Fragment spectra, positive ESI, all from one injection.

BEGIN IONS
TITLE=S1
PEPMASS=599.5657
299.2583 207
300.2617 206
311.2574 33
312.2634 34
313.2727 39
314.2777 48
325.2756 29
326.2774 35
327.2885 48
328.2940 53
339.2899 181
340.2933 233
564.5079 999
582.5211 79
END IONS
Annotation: Ranked ion formulas (unconfirmed): C37H75O5+ (48% of fragment height). Eluted at 7.7 min.

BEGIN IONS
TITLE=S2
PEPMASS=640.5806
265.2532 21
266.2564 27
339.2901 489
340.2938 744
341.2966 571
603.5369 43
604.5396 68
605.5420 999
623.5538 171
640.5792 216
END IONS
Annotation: Ion formula C39H76NO5+; adduct and structure open. The selected precursor is its M+2 isotope peak. Eluted at 8.0 min.

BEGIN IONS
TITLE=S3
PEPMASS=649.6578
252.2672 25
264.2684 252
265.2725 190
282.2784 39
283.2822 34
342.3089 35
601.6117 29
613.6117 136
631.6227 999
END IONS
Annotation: Ranked ion formulas (unconfirmed): C42H85N2O2+ (69% of fragment height). Eluted at 8.4 min.

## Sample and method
Source: Homo sapiens
Study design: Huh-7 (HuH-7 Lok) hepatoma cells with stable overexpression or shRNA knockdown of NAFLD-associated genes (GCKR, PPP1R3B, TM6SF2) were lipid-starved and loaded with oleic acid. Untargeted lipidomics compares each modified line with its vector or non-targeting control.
Treatment: oleic acid 200 uM
Medium: delipidated serum DMEM
Strain: HuH-7 Lok
Time: 24 h
Genotype: non-targeting shRNA control
Material: cultured hepatoma cells
Method: positive mode QTOF lipidomics
Project: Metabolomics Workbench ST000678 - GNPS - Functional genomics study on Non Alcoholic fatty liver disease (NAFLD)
Keywords: Metabolomics Workbench, ST000678, MS analysis
Accession: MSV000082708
